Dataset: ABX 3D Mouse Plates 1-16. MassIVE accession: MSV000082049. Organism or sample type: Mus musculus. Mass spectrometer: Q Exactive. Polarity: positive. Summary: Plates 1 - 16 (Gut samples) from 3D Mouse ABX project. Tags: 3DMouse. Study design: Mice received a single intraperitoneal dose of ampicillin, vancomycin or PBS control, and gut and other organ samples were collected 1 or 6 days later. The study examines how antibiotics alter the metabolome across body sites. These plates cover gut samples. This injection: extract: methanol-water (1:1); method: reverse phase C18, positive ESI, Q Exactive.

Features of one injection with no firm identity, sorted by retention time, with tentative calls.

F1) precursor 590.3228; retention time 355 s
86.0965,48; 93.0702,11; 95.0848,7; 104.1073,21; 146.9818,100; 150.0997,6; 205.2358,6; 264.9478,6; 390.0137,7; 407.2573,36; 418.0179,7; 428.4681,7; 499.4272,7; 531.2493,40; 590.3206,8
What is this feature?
A weak lead: LPC 22:6, C30H50NO7P, [M+Na]+. Estimated probability 0.60.

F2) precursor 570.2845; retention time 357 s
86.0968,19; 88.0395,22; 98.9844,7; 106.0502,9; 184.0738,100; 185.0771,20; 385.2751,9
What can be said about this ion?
A weak lead: LPS 22:6, C28H44NO9P, [M+H]+. Estimated probability 0.59.

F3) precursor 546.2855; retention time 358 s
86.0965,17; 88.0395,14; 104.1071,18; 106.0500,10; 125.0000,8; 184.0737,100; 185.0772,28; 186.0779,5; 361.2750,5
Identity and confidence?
A weak lead: LPS 20:4, C26H44NO9P, [M+H]+. A better scan would help confirm this. Estimated probability 0.56.
